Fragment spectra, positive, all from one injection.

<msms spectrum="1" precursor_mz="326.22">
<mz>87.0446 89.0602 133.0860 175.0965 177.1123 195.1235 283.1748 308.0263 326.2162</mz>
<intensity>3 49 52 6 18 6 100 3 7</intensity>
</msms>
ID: Fragments with one fitting formula: 89.0602 C4H9O2+. Possible markers: 89.0602 (polyethylene glycol unit). Formula: undetermined. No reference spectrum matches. It comes off at 2.5 min.

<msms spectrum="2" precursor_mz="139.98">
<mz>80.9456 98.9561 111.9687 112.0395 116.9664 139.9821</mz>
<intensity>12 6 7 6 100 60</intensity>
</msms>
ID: Reads as inorganic or metal-containing ion. Estimated probability 0.80. It comes off at 2.5 min.

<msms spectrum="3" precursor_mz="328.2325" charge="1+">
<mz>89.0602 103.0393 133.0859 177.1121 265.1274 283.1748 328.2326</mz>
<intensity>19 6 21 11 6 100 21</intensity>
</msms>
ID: Fragments with one fitting formula: 103.0393 C4H7O3+, 89.0602 C4H9O2+. Possible markers: 89.0602 (polyethylene glycol unit). Formula: undetermined. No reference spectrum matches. It comes off at 2.5 min.

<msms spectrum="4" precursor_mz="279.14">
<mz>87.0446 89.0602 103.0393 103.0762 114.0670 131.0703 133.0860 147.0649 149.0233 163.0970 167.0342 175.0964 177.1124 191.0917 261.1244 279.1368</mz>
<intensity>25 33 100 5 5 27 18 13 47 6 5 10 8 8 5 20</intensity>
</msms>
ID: Fragments with one fitting formula: 89.0602 C4H9O2+, 87.0446 C4H7O2+. Possible markers: 89.0602 (polyethylene glycol unit). Formula: undetermined. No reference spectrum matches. It comes off at 2.6 min.

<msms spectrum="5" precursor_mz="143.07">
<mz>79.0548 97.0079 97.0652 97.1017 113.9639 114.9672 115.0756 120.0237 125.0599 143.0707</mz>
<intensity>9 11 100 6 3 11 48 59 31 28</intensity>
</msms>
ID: Fragments with one fitting formula: 125.0599 C7H9O2+, 115.0756 C6H11O2+, 97.0652 C6H9O+, 79.0548 C6H7+. Formula: undetermined. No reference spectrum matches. It comes off at 2.6 min.

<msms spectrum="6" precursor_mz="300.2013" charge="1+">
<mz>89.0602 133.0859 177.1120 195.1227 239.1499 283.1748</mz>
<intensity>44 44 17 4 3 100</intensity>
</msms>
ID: Fragments with one fitting formula: 89.0602 C4H9O2+. Possible markers: 89.0602 (polyethylene glycol unit). Formula: undetermined. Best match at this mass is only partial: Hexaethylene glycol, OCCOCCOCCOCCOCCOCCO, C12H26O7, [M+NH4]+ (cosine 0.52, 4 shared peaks). It comes off at 2.6 min.

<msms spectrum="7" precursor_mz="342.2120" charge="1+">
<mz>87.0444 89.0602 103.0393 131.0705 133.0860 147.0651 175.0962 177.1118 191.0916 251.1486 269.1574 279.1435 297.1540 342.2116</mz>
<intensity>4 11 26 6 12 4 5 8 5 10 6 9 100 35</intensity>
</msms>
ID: Fragments with one fitting formula: 131.0705 C6H11O3+, 103.0393 C4H7O3+, 89.0602 C4H9O2+. Formula: undetermined. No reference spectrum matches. It comes off at 2.6 min.

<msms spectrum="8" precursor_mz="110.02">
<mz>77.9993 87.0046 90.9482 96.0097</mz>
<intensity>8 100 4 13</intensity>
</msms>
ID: Reads as magnesium adduct ion (MgC2H4N3O+). Estimated probability 0.92. It comes off at 2.6 min.

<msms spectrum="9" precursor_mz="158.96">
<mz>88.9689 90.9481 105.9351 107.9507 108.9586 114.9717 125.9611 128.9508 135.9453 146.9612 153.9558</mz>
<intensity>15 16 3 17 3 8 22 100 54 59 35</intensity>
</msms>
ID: Reads as inorganic or metal-containing ion. Estimated probability 0.80. It comes off at 2.6 min.

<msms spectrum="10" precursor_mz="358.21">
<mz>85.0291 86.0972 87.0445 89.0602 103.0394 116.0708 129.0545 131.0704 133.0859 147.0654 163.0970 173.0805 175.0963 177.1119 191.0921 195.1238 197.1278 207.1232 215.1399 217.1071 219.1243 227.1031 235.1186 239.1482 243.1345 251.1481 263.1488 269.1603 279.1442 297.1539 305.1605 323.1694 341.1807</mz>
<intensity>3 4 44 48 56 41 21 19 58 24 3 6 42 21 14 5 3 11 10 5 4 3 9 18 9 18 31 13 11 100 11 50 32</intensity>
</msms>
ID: Fragments with one fitting formula: 131.0704 C6H11O3+, 116.0708 C5H10NO2+, 103.0394 C4H7O3+, 89.0602 C4H9O2+, 87.0445 C4H7O2+. Possible markers: 89.0602 (polyethylene glycol unit). Formula: undetermined. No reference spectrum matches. It comes off at 2.6 min.

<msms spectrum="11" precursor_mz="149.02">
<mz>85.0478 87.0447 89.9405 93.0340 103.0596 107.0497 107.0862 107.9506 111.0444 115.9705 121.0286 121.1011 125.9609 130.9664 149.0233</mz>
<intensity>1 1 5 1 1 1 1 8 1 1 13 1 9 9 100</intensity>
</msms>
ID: Reads as inorganic or metal-containing ion. Estimated probability 0.80. It comes off at 2.6 min.

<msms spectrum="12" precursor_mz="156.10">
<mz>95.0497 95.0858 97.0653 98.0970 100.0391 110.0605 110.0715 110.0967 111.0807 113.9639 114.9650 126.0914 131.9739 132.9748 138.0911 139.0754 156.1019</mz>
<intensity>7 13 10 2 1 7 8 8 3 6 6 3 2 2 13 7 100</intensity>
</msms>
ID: Fragments with one fitting formula: 126.0914 C7H12NO+, 110.0605 C6H8NO+, 100.0391 C4H6NO2+. Formula: undetermined. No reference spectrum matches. It comes off at 2.6 min.

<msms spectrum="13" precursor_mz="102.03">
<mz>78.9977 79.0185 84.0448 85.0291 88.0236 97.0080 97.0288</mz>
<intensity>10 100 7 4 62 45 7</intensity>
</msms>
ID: Formula: undetermined. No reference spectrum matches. It comes off at 2.6 min.

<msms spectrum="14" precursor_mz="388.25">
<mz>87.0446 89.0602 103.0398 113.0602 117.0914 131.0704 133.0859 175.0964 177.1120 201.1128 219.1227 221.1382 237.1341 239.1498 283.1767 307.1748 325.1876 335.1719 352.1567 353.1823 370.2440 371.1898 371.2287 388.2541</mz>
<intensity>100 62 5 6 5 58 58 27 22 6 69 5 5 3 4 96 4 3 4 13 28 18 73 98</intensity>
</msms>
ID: Fragments with one fitting formula: 131.0704 C6H11O3+, 117.0914 C6H13O2+, 113.0602 C6H9O2+, 103.0398 C4H7O3+, 89.0602 C4H9O2+, 87.0446 C4H7O2+. Possible markers: 89.0602 (polyethylene glycol unit). Formula: undetermined. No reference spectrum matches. It comes off at 2.6 min.

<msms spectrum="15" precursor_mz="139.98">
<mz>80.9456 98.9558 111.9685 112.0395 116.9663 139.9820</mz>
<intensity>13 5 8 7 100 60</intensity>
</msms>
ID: Reads as inorganic or metal-containing ion. Estimated probability 0.80. It comes off at 2.6 min.

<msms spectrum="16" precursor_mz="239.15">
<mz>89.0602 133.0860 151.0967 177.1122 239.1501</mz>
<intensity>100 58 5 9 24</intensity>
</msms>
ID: Fragments with one fitting formula: 89.0602 C4H9O2+. Possible markers: 89.0602 (polyethylene glycol unit). Formula: undetermined. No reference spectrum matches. It comes off at 2.6 min.

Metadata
Sample origin: Homo sapiens
Acquired on: Q Exactive
This injection: material: feces; method: Q Exactive
Title: AMG SeedGrant
MassIVE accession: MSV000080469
